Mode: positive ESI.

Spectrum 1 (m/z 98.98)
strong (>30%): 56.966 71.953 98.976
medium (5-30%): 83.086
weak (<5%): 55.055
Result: Reads as inorganic or metal-containing ion. Confidence 0.80. Retention 520 s.

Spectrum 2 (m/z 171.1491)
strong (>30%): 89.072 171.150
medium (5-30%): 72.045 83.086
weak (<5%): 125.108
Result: Low-mass fragments fit 89.072 C3H9N2O+, 83.086 C6H11+, 72.045 C3H6NO+. Retention 522 s.

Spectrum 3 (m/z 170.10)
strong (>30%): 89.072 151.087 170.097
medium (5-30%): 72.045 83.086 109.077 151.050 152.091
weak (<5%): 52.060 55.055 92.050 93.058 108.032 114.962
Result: Likely formula C8H12N2O2 ([M+H]+, ion C8H13N2O2+). What was isolated is the M+1 isotope of that ion. Confidence 0.77. Retention 523 s.

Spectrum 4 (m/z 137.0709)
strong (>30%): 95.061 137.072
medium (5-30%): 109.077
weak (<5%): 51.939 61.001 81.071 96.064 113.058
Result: Low-mass fragments fit 109.077 C6H9N2+, 95.061 C5H7N2+. Retention 524 s.

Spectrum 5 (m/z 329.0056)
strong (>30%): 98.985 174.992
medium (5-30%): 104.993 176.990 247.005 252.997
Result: Tentative composition C9H19Cl3O4P+. What was isolated is the M+2 isotope of that ion. Retention 527 s.

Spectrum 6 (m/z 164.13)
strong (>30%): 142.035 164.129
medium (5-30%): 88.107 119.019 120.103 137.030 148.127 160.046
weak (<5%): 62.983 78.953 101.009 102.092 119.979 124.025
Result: Low-mass fragments fit 120.103 C5H14NO2+, 102.092 C5H12NO+. Retention 529 s.

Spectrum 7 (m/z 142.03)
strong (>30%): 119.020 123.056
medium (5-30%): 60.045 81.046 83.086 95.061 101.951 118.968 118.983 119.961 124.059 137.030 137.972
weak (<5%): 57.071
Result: Low-mass fragments fit 95.061 C5H7N2+, 81.046 C4H5N2+. Retention 530 s.

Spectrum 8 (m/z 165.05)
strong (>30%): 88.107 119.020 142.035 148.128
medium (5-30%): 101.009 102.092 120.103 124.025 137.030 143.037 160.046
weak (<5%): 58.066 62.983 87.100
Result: Likely magnesium adduct ion: MgC6H9N2O2+. A better scan would help confirm this. Confidence 0.90. Retention 531 s.

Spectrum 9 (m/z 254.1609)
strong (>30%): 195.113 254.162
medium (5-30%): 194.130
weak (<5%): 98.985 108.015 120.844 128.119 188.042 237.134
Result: No annotation. Retention 532 s.

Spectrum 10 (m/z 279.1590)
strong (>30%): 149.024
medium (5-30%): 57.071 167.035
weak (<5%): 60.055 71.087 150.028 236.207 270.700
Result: No annotation. Retention 537 s.

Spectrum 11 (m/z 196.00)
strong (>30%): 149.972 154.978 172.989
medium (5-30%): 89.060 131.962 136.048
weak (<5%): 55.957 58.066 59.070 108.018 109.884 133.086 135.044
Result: Reads as inorganic or metal-containing ion. Confidence 0.80. Retention 538 s.

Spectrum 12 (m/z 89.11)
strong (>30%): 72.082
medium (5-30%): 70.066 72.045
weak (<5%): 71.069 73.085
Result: Low-mass fragments fit 72.082 C4H10N+. Retention 539 s.

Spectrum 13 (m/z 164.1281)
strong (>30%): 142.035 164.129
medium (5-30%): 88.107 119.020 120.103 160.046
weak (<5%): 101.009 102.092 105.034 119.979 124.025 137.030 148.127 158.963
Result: Low-mass fragments fit 120.103 C5H14NO2+, 102.092 C5H12NO+. Retention 540 s.

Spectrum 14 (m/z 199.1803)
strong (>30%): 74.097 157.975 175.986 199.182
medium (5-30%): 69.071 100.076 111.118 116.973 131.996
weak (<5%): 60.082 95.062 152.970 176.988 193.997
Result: Low-mass fragments fit 111.118 C8H15+, 100.076 C5H10NO+, 74.097 C4H12N+, 69.071 C5H9+. Retention 541 s.

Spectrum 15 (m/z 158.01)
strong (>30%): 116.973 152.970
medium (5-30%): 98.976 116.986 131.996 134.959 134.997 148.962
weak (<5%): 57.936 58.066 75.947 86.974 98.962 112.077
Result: Reads as inorganic or metal-containing ion. Confidence 0.80. Retention 542 s.

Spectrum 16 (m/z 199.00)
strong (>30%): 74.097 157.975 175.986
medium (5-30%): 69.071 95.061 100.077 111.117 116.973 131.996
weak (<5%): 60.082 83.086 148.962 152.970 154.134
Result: Reads as metal adduct ion. Confidence 0.70. Retention 542 s.

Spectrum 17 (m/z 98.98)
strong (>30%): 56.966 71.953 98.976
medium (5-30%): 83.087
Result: Reads as inorganic or metal-containing ion. Confidence 0.80. Retention 543 s.

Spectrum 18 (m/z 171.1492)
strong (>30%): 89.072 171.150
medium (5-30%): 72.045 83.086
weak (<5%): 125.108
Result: Low-mass fragments fit 89.072 C3H9N2O+, 83.086 C6H11+, 72.045 C3H6NO+. Retention 544 s.

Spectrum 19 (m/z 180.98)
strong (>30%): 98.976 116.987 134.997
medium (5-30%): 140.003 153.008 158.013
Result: Likely calcium adduct ion: CaC4H3N3O3+. Confidence 0.65. Retention 544 s.

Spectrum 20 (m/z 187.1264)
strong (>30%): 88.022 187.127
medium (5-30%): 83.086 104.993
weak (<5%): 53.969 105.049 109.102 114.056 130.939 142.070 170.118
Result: Low-mass fragments fit 83.086 C6H11+. Retention 546 s.

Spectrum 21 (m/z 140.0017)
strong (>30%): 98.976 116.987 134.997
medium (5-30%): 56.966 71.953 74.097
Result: Reads as inorganic or metal-containing ion. Confidence 0.80. Retention 549 s.

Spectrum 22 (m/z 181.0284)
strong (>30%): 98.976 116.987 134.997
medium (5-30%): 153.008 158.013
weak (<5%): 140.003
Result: Likely calcium adduct ion: CaC6H9N2O2+. Confidence 0.89. Retention 550 s.

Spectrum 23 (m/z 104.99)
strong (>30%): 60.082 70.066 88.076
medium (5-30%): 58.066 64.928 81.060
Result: No confident match or formula. Retention 551 s.

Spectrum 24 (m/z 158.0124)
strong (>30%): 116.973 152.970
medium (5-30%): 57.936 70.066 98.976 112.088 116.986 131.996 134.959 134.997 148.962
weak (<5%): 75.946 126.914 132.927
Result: Reads as inorganic or metal-containing ion. Confidence 0.80. Retention 553 s.

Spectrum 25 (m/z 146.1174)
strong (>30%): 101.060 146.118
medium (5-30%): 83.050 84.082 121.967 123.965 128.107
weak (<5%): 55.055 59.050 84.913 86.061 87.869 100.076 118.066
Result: Low-mass fragments fit 101.060 C5H9O2+, 84.082 C5H10N+, 55.055 C4H7+. Commonly read as 84.082 (lysine or pipecolate immonium), though other structures fit. Retention 558 s.

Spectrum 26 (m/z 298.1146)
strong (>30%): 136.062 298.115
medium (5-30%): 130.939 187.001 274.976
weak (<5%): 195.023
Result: Low-mass fragments fit 136.062 C5H6N5+. Commonly read as 136.062 (protonated adenine), though other structures fit. Retention 560 s.

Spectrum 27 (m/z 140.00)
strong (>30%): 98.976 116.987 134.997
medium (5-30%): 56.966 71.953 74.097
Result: Reads as inorganic or metal-containing ion. Confidence 0.80. Retention 560 s.

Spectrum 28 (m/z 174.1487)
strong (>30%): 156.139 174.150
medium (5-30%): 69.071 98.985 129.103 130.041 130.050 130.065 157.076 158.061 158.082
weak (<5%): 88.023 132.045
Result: Low-mass fragments fit 129.103 C6H13N2O+, 69.071 C5H9+. Retention 561 s.

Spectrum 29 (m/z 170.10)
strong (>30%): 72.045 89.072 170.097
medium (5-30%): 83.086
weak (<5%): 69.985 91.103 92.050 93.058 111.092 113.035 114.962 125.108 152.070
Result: Low-mass fragments fit 83.086 C6H11+. Retention 562 s.

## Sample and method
Organism: Burkholderia_sp
Instrument: Q Exactive
Preparation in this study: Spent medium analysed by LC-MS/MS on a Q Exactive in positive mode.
Run details: method: Q Exactive, positive mode, LC-MS/MS; treatment: bacterial isolate incubation in plant exudates; strain: URHA0054; material: spent medium
Study: Avena isolates exudates uptake
